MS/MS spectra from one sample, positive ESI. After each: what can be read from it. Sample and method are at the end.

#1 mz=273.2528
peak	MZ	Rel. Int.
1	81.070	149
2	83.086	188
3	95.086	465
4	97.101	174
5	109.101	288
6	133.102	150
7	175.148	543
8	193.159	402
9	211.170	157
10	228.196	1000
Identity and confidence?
Neutral losses: C2H7N to 228.196. By mass alone: 97.101 C7H13+, 83.086 C6H11+. Formula candidates: C15H33N2O2+, score 0.12. Retention 3.3 min.

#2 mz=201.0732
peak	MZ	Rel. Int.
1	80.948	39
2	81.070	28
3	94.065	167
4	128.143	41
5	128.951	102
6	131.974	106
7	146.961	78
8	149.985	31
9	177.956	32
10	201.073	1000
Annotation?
Likely inorganic or metal-containing ion. This scan alone may not settle the call. (p = 0.78). Retention 3.3 min.

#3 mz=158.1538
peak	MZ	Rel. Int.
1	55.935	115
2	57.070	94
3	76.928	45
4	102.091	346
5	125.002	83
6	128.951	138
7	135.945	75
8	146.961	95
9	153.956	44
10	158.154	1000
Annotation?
Neutral losses: C4H8 to 102.091. C9H20NO+; most likely C9H19NO as [M+H]+. No structure assigned. Retention 3.3 min.

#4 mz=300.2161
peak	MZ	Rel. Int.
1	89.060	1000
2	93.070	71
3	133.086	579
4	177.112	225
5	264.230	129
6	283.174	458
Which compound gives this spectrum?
Tentative composition C16H30NO4+. This scan alone may not settle the call. (p = 0.81). Retention 3.4 min.

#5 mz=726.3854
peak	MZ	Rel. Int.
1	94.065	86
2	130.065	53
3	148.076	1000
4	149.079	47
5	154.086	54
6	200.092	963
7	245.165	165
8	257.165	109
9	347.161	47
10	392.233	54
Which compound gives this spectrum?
By mass alone: 154.086 C8H12NO2+, 130.065 C9H8N+, 94.065 C6H8N+. Retention 3.4 min.

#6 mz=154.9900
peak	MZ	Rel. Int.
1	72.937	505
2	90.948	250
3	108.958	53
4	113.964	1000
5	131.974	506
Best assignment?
Likely inorganic or metal-containing ion. (p = 0.80). Retention 3.3 min.

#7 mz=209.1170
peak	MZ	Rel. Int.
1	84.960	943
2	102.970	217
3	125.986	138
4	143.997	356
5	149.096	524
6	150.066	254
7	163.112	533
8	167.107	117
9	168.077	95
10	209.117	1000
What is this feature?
Neutral losses: C2H2O to 167.107, CH2O2 to 163.112, C2H4O2 to 149.096. Composition C12H17O3+; not identified further. Retention 3.3 min.

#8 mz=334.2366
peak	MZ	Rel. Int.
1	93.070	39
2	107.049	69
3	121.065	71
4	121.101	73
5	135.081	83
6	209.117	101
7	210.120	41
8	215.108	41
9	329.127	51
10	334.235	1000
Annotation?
By mass alone: 135.081 C9H11O+, 121.101 C9H13+, 93.070 C7H9+. Formula candidates: C20H32NO3+, score 0.84. Retention 3.4 min.

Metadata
Source given for the study: environmental samples
MS platform: Q Exactive
Study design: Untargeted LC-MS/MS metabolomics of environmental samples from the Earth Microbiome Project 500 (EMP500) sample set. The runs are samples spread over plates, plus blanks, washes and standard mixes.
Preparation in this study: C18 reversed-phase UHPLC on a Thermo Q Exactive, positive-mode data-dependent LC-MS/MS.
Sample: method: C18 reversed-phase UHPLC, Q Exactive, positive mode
Data set: EMP 500 Metabolomics
Repository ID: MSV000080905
